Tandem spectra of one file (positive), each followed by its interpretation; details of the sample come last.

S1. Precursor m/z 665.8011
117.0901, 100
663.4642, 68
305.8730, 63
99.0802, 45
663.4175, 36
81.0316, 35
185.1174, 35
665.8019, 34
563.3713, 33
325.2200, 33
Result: Reads as inorganic or metal-containing ion. This scan alone may not settle the call. (p = 0.78). Elutes at 9.9 min.

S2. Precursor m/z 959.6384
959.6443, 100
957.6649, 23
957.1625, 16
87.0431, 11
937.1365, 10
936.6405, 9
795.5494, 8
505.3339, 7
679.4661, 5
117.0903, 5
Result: No annotation. Elutes at 9.9 min.

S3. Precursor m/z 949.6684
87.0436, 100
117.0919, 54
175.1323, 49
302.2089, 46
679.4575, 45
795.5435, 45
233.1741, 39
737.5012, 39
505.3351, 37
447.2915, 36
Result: Small ions: 87.0436 C4H7O2+. Elutes at 9.8 min.

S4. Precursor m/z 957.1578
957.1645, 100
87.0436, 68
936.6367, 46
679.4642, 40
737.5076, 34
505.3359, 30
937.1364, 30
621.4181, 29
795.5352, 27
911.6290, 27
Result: Small ions: 87.0436 C4H7O2+. Elutes at 9.8 min.

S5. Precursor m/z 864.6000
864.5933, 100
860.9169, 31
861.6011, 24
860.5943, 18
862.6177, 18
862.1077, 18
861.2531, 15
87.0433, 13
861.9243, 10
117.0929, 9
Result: Small ions: 87.0433 C4H7O2+. Elutes at 9.8 min.

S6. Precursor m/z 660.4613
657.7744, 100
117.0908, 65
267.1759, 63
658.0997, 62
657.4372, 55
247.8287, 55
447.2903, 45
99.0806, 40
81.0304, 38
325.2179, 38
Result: Small ions: 117.0908 C6H13O2+, 99.0806 C6H11O+. Elutes at 9.9 min.

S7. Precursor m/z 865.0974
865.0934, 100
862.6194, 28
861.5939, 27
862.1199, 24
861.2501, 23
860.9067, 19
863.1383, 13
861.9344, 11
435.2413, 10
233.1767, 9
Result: Unassigned. Elutes at 9.9 min.

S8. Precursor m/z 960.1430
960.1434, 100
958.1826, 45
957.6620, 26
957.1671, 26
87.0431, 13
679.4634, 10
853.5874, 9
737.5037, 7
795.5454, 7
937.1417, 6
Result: Unassigned. Elutes at 9.8 min.

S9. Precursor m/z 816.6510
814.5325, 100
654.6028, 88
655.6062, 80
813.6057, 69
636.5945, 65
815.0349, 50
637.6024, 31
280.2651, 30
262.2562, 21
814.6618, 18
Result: Best ion formula, uncertain: C46H90NO10+. This scan alone may not settle the call. Elutes at 9.9 min.

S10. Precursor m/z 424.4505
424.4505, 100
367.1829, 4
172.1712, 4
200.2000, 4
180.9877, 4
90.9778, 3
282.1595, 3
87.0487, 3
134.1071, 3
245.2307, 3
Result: Best ion formula, uncertain: C28H58NO+. This scan alone may not settle the call. Elutes at 9.9 min.

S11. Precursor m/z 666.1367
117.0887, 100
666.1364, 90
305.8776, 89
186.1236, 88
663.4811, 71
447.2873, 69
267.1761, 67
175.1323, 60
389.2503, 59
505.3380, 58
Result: Reads as inorganic or metal-containing ion. This scan alone may not settle the call. (p = 0.78). Elutes at 9.9 min.

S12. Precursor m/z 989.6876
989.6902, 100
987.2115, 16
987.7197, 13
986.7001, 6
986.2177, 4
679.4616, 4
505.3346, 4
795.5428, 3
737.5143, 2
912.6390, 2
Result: No annotation. Elutes at 9.9 min.

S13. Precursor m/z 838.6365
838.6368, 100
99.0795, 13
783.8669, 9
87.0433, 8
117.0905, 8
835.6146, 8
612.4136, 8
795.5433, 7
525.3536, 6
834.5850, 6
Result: Ion formula C46H89NNaO10+; adduct and structure open. Another ion of the same compound would help confirm this. Elutes at 9.9 min.

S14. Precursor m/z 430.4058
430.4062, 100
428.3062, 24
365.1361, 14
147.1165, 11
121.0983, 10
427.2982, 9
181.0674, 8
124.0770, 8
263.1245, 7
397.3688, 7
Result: Best ion formula, uncertain: C29H52NO+. This scan alone may not settle the call. Elutes at 9.9 min.

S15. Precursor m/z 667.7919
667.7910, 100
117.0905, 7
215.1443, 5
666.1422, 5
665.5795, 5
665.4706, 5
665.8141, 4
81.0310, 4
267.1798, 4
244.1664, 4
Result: Reads as inorganic or metal-containing ion. This scan alone may not settle the call. (p = 0.78). Elutes at 9.9 min.

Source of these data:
Sample origin: Homo sapiens
Instrument: maXis
This injection: material: feces
Project: Danone fermentation study
Keywords: fecal, fermentation, fermented foods
MassIVE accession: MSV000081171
